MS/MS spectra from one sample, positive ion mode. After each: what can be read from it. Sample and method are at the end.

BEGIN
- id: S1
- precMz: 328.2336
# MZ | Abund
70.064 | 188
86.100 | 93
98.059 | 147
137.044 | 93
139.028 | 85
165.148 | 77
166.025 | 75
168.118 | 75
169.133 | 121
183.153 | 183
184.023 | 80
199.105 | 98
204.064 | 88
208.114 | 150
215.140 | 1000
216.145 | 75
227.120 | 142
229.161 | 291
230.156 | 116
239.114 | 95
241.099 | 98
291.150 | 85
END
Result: Tentative composition C14H34NO7+. The call may need more than this one scan. Some main peaks are unassigned, so the spectrum may be mixed. RT 2.3 min.

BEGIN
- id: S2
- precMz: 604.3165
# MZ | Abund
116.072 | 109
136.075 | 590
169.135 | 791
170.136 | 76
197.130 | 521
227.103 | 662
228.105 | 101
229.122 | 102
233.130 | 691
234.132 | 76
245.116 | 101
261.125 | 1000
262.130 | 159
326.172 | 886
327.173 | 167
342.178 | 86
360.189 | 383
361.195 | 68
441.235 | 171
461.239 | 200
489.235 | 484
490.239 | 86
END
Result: Tentatively CC(C)C(N)C(=O)N1CCCC1C(=O)NC(Cc1ccc(O)cc1)C(=O)N1CCCC1C(=O)NC(CCC(N)=O)C(=O)O or a related isomer (C29H42N6O8, [M+H]+). Likely class: Polypeptides. What was isolated is the M+1 isotope of that ion. Estimated probability 0.66. RT 2.3 min.

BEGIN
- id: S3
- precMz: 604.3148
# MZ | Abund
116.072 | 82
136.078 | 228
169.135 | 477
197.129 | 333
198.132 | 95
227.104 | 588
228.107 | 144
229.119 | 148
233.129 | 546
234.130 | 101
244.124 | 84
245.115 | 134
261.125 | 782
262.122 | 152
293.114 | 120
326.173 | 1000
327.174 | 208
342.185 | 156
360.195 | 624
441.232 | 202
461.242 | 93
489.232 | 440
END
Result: Tentatively CC(C)C(N)C(=O)N1CCCC1C(=O)NC(Cc1ccc(O)cc1)C(=O)N1CCCC1C(=O)NC(CCC(N)=O)C(=O)O or a related isomer (C29H42N6O8, [M+H]+). What was isolated is the M+1 isotope of that ion. Estimated probability 0.58. RT 2.3 min.

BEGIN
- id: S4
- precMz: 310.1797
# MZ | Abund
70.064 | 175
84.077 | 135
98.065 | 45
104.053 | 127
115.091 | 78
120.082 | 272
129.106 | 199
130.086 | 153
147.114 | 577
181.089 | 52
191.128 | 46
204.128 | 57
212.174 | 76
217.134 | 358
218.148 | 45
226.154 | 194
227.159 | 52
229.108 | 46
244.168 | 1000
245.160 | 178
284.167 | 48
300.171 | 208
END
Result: Tentative composition C15H24N3O4+. The call may need more than this one scan. RT 2.4 min.

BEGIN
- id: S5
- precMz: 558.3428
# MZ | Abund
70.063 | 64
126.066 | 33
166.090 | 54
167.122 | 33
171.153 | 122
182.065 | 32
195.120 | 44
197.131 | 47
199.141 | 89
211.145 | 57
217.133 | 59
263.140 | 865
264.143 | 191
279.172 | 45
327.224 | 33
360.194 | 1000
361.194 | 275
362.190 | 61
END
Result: Tentative composition C28H44N7O5+. This ion alone may not settle the call. Estimated probability 0.84. RT 2.7 min.
Fragment ions: m/z 362.190 C16H24N7O3+; m/z 360.194 C19H26N3O4+; m/z 217.133 C13H17N2O+; m/z 211.145 C11H19N2O2+; m/z 197.131 C15H17+

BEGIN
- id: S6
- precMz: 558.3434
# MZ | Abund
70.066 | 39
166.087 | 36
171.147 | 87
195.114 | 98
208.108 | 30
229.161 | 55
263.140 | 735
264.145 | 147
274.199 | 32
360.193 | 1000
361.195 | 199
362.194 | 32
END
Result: Tentative composition C28H44N7O5+. This ion alone may not settle the call. Estimated probability 0.76. RT 2.8 min.
Fragment ions: m/z 360.193 C19H26N3O4+; m/z 263.140 C14H19N2O3+; m/z 195.114 C10H15N2O2+

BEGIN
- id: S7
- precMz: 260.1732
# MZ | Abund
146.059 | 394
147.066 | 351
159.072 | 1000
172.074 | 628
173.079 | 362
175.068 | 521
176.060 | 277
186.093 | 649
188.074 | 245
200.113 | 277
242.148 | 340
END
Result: Probably not a sample metabolite as such: calcium adduct ion, CaC15H26N+. This scan alone may not settle the call. Estimated probability 0.74. RT 2.9 min.

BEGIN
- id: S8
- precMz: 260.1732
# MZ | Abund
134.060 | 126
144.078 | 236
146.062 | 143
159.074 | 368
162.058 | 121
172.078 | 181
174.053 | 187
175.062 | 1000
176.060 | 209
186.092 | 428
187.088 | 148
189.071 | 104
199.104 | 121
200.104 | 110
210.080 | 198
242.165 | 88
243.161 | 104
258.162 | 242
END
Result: Probably not a sample metabolite as such: calcium adduct ion, CaC15H26N+. This scan alone may not settle the call. Estimated probability 0.73. RT 2.9 min.

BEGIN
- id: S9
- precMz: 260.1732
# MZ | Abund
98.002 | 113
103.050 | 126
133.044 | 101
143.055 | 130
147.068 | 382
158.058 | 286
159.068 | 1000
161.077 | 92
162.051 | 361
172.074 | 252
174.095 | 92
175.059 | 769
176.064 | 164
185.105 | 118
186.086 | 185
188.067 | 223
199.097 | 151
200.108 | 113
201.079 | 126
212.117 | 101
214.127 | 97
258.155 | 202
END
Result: Probably not a sample metabolite as such: calcium adduct ion, CaC15H26N+. This scan alone may not settle the call. Estimated probability 0.73. RT 3.0 min.

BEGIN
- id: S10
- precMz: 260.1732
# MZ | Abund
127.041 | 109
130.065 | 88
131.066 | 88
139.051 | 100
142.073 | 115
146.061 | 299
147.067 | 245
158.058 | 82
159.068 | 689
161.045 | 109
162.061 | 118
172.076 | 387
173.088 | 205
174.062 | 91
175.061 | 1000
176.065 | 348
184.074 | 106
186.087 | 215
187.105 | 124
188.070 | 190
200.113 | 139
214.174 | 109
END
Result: Probably not a sample metabolite as such: calcium adduct ion, CaC15H26N+. This scan alone may not settle the call. Estimated probability 0.81. RT 3.2 min.

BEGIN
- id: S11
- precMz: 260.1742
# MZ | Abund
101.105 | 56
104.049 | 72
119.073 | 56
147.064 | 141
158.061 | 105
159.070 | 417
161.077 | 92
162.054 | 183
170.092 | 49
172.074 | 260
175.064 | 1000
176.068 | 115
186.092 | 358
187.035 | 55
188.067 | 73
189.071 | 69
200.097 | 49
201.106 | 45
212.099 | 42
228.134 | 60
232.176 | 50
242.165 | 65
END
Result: Probably not a sample metabolite as such: calcium adduct ion, CaC15H26N+. Estimated probability 0.82. RT 3.2 min.

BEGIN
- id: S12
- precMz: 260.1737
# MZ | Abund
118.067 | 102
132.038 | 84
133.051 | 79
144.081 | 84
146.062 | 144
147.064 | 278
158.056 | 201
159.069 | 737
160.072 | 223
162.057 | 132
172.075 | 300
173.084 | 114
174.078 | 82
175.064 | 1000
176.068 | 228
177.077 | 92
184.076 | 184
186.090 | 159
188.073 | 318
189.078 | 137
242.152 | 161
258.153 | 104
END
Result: Probably not a sample metabolite as such: calcium adduct ion, CaC15H26N+. This scan alone may not settle the call. Estimated probability 0.81. RT 3.2 min.

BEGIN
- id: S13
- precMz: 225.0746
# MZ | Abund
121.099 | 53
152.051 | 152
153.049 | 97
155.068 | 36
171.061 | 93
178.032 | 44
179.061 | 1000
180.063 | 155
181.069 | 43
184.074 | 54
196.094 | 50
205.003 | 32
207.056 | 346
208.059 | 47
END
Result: Tentative composition C11H13O5+. This scan alone may not settle the call. Some main peaks are unassigned, so the spectrum may be mixed. RT 3.3 min.

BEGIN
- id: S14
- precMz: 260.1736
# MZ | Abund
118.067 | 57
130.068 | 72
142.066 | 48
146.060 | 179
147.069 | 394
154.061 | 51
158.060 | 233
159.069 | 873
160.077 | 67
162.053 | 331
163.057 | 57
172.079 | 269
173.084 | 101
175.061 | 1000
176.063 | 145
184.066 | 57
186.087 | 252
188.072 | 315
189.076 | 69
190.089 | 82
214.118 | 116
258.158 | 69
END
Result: Probably not a sample metabolite as such: calcium adduct ion, CaC15H26N+. Estimated probability 0.70. RT 3.4 min.

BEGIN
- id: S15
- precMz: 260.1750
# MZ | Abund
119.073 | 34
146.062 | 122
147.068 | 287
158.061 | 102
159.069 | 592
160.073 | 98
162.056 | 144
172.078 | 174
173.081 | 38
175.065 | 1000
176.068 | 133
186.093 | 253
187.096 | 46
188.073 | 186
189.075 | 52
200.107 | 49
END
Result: Probably not a sample metabolite as such: calcium adduct ion, CaC15H26N+. Estimated probability 0.82. RT 3.9 min.

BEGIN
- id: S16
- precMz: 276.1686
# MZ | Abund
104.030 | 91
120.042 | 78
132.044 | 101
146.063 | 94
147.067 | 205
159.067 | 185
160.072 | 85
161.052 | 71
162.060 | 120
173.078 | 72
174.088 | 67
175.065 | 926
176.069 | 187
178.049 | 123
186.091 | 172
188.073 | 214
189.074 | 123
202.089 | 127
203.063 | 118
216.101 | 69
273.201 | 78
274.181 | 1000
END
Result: Tentative composition C15H22N3O2+. The call may need more than this one scan. Some main peaks are unassigned, so the spectrum may be mixed. RT 4.1 min.

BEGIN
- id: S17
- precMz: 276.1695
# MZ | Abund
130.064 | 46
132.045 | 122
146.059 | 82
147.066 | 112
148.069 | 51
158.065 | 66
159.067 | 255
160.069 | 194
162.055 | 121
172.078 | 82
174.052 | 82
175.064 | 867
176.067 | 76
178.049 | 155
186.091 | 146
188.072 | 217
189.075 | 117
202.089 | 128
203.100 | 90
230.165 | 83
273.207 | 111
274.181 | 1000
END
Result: Tentative composition C15H22N3O2+. The call may need more than this one scan. RT 4.1 min.

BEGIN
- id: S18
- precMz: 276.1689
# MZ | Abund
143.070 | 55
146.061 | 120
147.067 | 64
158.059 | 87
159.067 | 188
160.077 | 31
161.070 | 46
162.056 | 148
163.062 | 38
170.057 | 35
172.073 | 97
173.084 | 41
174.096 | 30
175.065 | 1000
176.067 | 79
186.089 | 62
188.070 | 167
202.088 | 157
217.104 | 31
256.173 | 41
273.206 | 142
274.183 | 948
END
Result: Tentative composition C15H22N3O2+. The call may need more than this one scan. Estimated probability 0.61. RT 4.1 min.
Fragment ions: m/z 202.088 C12H12NO2+ (C3H10N2 lost); m/z 188.070 C11H10NO2+ (C4H12N2 lost); m/z 162.056 C9H8NO2+; m/z 158.059 C10H8NO+; m/z 146.061 C9H8NO+
Chance of each structure for C15H21N3O2 [M+H]+: 3-(4-aminobutyl)-6-benzylpiperazine-2,5-dione, NCCCCC1NC(=O)C(Cc2ccccc2)NC1=O (14%); other (86%)

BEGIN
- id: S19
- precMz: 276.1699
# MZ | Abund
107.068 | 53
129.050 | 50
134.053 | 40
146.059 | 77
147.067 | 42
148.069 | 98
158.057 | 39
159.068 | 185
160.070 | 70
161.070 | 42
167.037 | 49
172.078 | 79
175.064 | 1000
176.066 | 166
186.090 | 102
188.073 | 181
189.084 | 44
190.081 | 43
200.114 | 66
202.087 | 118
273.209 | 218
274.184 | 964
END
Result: Tentative composition C15H22N3O2+. The call may need more than this one scan. RT 4.2 min.

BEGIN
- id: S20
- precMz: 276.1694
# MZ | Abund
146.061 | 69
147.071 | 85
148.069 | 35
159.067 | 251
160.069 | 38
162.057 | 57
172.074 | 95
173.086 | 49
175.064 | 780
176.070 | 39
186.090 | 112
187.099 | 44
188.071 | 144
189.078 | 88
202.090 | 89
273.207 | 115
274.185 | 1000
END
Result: Tentative composition C15H22N3O2+. The call may need more than this one scan. Estimated probability 0.60. RT 4.3 min.
Fragment ions: m/z 188.071 C11H10NO2+ (C4H12N2 lost); m/z 186.090 C12H12NO+ (C3H10N2O lost); m/z 172.074 C11H10NO+; m/z 162.057 C9H8NO2+; m/z 146.061 C9H8NO+
Chance of each structure for C15H21N3O2 [M+H]+: 3-(4-aminobutyl)-6-benzylpiperazine-2,5-dione, NCCCCC1NC(=O)C(Cc2ccccc2)NC1=O (14%); other (86%)

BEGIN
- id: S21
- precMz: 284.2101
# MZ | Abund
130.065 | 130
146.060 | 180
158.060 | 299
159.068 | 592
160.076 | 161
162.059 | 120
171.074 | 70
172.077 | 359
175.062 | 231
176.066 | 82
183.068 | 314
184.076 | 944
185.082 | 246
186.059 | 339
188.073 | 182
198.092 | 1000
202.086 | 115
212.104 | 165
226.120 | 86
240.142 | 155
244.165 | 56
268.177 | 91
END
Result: Probably not a sample metabolite as such: calcium adduct ion, CaC14H32N2O+. Estimated probability 0.91. RT 4.4 min.

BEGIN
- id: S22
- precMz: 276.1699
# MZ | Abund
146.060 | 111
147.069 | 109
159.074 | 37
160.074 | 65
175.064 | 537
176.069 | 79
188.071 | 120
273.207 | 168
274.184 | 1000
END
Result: Tentative composition C15H22N3O2+. The call may need more than this one scan. Some main peaks are unassigned, so the spectrum may be mixed. RT 4.4 min.

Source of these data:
Species: Pseudomonas aeruginosa
Acquired on: microTOF LC
Genotype: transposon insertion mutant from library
Extract: ethyl acetate/methanol
Strain: PA14
Project: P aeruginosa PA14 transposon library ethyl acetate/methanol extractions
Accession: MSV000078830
